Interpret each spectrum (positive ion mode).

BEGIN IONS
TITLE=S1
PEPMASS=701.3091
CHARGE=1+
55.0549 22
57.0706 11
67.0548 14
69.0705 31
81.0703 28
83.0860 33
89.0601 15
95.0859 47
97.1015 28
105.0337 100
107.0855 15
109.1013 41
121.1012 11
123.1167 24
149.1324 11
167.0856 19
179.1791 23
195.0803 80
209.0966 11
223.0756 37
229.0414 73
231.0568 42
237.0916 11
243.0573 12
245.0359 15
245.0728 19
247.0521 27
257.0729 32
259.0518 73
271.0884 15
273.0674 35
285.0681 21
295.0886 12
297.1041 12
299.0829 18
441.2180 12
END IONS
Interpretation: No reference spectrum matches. Formula: undetermined. Low-mass fragments fit 149.1324 C11H17+, 123.1167 C9H15+, 121.1012 C9H13+, 109.1013 C8H13+, 107.0855 C8H11+, 97.1015 C7H13+, 95.0859 C7H11+, 89.0601 C4H9O2+, 83.0860 C6H11+, 81.0703 C6H9+, 69.0705 C5H9+, 67.0548 C5H7+, 57.0706 C4H9+, 55.0549 C4H7+. RT = 7.1 min

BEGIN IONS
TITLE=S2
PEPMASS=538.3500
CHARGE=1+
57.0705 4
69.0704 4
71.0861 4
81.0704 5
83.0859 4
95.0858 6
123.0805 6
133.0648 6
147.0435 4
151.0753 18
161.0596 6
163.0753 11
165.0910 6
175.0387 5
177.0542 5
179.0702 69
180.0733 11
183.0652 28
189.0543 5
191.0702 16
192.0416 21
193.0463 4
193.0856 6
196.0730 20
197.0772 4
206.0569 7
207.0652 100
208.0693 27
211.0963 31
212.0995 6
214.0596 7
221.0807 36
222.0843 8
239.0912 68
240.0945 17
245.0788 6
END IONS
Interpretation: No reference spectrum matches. Formula: undetermined. Low-mass fragments fit 95.0858 C7H11+, 81.0704 C6H9+. RT = 7.1 min

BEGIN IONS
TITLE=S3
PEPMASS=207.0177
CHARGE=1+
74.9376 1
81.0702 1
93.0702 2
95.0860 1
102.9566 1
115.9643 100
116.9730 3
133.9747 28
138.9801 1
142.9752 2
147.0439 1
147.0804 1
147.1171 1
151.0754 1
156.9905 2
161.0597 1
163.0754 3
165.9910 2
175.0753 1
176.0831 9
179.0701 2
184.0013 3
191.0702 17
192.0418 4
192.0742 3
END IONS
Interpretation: Likely inorganic or metal-containing ion. RT = 7.1 min

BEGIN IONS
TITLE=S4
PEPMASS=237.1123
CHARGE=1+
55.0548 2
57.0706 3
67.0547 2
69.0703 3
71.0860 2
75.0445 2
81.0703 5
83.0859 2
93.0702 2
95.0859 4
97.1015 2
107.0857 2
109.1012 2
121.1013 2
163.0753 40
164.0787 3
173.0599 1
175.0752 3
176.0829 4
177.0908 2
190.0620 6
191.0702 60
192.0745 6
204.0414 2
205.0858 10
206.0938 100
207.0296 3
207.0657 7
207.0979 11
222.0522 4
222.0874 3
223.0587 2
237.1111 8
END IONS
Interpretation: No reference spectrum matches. Formula: undetermined. RT = 7.1 min

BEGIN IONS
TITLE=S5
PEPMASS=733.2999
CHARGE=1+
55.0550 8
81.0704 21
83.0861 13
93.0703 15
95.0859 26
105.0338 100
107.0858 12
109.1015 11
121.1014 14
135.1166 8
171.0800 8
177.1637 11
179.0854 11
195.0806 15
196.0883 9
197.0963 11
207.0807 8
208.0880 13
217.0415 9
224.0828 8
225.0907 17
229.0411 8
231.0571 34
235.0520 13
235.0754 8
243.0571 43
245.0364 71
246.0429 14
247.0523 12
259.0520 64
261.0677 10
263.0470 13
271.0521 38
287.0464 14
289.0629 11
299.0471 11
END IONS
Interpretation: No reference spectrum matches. Formula: undetermined. Low-mass fragments fit 135.1166 C10H15+, 121.1014 C9H13+, 109.1015 C8H13+, 107.0858 C8H11+, 95.0859 C7H11+, 93.0703 C7H9+, 83.0861 C6H11+, 81.0704 C6H9+, 55.0550 C4H7+. RT = 7.1 min

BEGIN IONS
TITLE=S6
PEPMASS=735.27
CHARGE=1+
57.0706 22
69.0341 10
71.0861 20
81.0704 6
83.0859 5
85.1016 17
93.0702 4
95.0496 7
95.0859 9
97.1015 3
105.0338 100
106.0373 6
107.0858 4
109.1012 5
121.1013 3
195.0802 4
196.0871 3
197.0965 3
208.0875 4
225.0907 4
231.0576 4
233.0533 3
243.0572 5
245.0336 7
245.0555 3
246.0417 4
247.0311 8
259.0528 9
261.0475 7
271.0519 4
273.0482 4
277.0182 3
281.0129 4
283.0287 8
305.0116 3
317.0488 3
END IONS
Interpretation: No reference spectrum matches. Formula: undetermined. Low-mass fragments fit 95.0859 C7H11+, 95.0496 C6H7O+, 85.1016 C6H13+, 83.0859 C6H11+, 81.0704 C6H9+, 71.0861 C5H11+, 69.0341 C4H5O+, 57.0706 C4H9+. RT = 7.2 min

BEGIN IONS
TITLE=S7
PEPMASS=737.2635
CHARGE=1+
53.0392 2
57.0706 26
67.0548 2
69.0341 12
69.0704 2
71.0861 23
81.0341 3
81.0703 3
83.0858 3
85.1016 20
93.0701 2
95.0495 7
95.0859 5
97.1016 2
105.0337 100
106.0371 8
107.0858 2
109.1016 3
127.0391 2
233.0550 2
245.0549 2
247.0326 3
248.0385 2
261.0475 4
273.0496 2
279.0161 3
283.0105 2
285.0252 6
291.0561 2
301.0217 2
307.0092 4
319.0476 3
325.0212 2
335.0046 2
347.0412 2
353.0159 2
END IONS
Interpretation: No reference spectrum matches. Formula: undetermined. Low-mass fragments fit 95.0859 C7H11+, 95.0495 C6H7O+, 85.1016 C6H13+, 71.0861 C5H11+, 69.0341 C4H5O+, 57.0706 C4H9+. RT = 7.2 min

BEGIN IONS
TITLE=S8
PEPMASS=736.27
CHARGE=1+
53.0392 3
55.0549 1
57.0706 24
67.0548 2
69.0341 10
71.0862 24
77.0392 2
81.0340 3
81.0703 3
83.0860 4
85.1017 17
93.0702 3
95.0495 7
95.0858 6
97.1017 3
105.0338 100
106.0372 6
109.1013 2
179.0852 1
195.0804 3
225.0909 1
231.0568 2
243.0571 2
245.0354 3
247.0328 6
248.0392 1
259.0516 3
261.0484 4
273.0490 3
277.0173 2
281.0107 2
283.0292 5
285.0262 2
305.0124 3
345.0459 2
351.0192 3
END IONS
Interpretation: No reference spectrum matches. Formula: undetermined. Low-mass fragments fit 95.0858 C7H11+, 95.0495 C6H7O+, 85.1017 C6H13+, 71.0862 C5H11+, 69.0341 C4H5O+, 57.0706 C4H9+. RT = 7.2 min

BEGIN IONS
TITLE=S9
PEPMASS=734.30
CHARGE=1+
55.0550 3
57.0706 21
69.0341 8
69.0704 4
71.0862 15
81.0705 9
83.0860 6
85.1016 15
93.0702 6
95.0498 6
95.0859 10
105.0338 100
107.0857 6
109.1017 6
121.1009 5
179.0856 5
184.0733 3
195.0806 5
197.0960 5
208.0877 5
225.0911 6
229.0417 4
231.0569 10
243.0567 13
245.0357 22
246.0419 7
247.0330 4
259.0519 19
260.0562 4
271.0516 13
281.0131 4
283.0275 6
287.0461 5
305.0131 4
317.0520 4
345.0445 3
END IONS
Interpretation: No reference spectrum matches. Formula: undetermined. Low-mass fragments fit 121.1009 C9H13+, 109.1017 C8H13+, 107.0857 C8H11+, 95.0859 C7H11+, 95.0498 C6H7O+, 93.0702 C7H9+, 85.1016 C6H13+, 83.0860 C6H11+, 81.0705 C6H9+, 71.0862 C5H11+, 69.0341 C4H5O+, 57.0706 C4H9+. RT = 7.2 min

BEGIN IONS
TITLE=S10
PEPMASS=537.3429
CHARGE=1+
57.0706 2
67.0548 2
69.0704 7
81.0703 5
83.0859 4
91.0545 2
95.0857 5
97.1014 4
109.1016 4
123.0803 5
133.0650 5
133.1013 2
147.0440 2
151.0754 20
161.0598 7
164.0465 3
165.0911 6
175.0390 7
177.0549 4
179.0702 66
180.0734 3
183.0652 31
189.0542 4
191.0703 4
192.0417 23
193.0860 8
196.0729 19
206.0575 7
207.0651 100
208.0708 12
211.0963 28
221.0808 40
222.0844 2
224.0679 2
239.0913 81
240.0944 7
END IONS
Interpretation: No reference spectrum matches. Formula: undetermined. Low-mass fragments fit 95.0857 C7H11+, 81.0703 C6H9+, 69.0704 C5H9+. RT = 7.2 min

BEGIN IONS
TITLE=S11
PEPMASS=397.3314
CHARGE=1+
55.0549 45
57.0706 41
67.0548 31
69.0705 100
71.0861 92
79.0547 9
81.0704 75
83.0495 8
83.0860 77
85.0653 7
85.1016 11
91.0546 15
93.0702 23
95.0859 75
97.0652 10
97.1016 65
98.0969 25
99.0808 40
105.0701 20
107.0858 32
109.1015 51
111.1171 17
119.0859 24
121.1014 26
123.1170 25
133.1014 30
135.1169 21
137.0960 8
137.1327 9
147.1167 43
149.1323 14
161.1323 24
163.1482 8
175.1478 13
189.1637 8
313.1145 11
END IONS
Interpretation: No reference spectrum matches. Formula: undetermined. Low-mass fragments fit 163.1482 C12H19+, 161.1323 C12H17+, 149.1323 C11H17+, 147.1167 C11H15+, 137.1327 C10H17+, 135.1169 C10H15+, 133.1014 C10H13+, 123.1170 C9H15+, 121.1014 C9H13+, 119.0859 C9H11+, 111.1171 C8H15+, 109.1015 C8H13+, 107.0858 C8H11+, 105.0701 C8H9+, 99.0808 C6H11O+, 98.0969 C6H12N+, 97.1016 C7H13+, 97.0652 C6H9O+, 95.0859 C7H11+, 93.0702 C7H9+, 91.0546 C7H7+, 85.1016 C6H13+, 85.0653 C5H9O+, 83.0860 C6H11+, 83.0495 C5H7O+, 81.0704 C6H9+, 79.0547 C6H7+, 71.0861 C5H11+, 69.0705 C5H9+, 67.0548 C5H7+, 57.0706 C4H9+, 55.0549 C4H7+. RT = 7.2 min

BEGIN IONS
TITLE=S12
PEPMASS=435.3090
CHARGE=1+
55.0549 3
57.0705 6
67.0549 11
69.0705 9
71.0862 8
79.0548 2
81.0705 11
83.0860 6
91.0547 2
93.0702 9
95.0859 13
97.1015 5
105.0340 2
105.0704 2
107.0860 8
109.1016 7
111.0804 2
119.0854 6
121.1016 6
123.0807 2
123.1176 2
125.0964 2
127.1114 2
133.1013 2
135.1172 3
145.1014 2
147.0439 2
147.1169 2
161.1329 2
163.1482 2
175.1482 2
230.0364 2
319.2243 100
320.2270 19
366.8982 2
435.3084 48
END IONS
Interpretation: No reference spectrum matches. Formula: undetermined. Low-mass fragments fit 121.1016 C9H13+, 119.0854 C9H11+, 109.1016 C8H13+, 107.0860 C8H11+, 97.1015 C7H13+, 95.0859 C7H11+, 93.0702 C7H9+, 83.0860 C6H11+, 81.0705 C6H9+, 71.0862 C5H11+, 69.0705 C5H9+, 67.0549 C5H7+, 57.0705 C4H9+. RT = 7.2 min

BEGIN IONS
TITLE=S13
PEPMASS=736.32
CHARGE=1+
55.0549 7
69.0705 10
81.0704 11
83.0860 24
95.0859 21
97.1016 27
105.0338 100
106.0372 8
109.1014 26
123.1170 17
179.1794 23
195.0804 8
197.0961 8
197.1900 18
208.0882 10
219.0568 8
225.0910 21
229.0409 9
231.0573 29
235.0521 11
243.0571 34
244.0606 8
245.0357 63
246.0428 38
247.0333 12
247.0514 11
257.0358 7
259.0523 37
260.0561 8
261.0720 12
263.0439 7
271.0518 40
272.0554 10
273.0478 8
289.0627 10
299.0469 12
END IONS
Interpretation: Best ion formula, uncertain: C38H52ClO12+. What was isolated is the M+1 isotope of that ion. RT = 7.2 min

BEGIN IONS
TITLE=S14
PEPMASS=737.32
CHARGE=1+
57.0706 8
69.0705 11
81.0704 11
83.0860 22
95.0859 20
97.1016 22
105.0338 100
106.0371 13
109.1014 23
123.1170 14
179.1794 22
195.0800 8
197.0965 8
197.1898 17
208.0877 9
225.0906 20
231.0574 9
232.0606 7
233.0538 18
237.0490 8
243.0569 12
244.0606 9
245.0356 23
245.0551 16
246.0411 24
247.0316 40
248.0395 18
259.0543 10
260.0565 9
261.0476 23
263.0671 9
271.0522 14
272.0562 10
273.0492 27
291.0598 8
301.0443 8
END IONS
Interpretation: Best ion formula, uncertain: C38H52ClO12+. What was isolated is the M+2 isotope of that ion. RT = 7.2 min

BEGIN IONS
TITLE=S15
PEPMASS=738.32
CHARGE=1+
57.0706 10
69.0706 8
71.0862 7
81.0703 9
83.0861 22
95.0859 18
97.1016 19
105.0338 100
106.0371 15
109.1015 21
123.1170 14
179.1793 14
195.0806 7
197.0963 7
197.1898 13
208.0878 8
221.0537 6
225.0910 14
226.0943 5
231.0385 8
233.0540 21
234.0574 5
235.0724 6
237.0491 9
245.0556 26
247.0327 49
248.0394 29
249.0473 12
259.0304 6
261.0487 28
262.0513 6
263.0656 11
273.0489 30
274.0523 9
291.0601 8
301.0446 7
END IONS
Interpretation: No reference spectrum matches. Formula: undetermined. Low-mass fragments fit 123.1170 C9H15+, 109.1015 C8H13+, 97.1016 C7H13+, 95.0859 C7H11+, 83.0861 C6H11+, 81.0703 C6H9+, 71.0862 C5H11+, 69.0706 C5H9+, 57.0706 C4H9+. RT = 7.2 min

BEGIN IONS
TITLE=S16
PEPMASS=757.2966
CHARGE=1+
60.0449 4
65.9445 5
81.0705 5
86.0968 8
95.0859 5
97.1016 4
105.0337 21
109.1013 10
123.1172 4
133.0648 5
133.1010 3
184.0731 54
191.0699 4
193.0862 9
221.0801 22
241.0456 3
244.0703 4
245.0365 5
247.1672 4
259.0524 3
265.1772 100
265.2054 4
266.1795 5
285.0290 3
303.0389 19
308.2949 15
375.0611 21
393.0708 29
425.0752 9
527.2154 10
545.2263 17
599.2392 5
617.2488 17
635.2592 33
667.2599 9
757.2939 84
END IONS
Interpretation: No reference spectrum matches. Formula: undetermined. Low-mass fragments fit 109.1013 C8H13+, 95.0859 C7H11+, 86.0968 C5H12N+. RT = 7.2 min

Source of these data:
Source: Euphorbiaceae
MS platform: Q-Exactive Plus
Preparation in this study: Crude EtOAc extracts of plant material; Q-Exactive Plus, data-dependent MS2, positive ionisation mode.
Method: Q-Exactive Plus, ddMS2, positive mode
Extract: ethyl acetate
Material: plant crude extract
Setting: New Caledonia
Data set: New Caledonian Euphorbiaceae part1
